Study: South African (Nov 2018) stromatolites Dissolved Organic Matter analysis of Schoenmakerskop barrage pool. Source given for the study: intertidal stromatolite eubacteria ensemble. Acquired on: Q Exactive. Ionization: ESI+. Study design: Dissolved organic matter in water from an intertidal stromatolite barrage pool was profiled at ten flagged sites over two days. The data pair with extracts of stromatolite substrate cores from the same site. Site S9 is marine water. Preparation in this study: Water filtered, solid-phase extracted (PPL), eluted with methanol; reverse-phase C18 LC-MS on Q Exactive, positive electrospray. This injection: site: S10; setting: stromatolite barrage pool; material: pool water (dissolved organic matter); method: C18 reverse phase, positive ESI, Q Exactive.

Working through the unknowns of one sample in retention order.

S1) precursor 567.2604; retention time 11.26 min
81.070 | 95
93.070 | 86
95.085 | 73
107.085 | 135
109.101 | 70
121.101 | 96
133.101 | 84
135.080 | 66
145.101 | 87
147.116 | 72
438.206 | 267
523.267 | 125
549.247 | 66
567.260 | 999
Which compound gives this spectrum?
Best ion formula, uncertain: C33H35N4O5+. This ion alone may not settle the call. (p = 0.74).
Peak formulas, by exact mass: 81.070 C6H9+ | 93.070 C7H9+ | 95.085 C7H11+ | 107.085 C8H11+ | 109.101 C8H13+ | 133.101 C10H13+ | 135.080 C9H11O+ | 145.101 C11H13+ | 147.116 C11H15+ | 438.206 C29H28NO3+ | 567.260 C33H35N4O5+ precursor

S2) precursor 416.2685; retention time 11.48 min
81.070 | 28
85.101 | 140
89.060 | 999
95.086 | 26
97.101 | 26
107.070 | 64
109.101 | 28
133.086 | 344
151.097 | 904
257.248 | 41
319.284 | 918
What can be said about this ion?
[M+NH4]+ of C18H38O7S; a weak lead is 2-[2-(2-dodecoxyethoxy)ethoxy]ethyl hydrogen sulfate, CCCCCCCCCCCCOCCOCCOCCOS(=O)(=O)O or something close to it. Likely class: Organic sulfuric acids and derivatives. (p = 0.70).
Chance of each structure for C18H38O7S [M+NH4]+: 0.70 2-[2-(2-dodecoxyethoxy)ethoxy]ethyl hydrogen sulfate, CCCCCCCCCCCCOCCOCCOCCOS(=O)(=O)O | 0.30 none of these
Peak formulas, by exact mass: 85.101 C6H13+ | 89.060 C4H9O2+ | 107.070 C4H11O3+ | 133.086 C6H13O3+ | 151.097 C6H15O4+ | 257.248 C16H33O2+ | 319.284 C18H39O4+

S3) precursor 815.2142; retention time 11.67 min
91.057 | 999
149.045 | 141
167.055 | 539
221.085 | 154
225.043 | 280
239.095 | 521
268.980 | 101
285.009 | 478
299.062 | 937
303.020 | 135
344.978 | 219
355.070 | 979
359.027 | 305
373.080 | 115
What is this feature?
Reads as siloxane background ion. (p = 0.95)
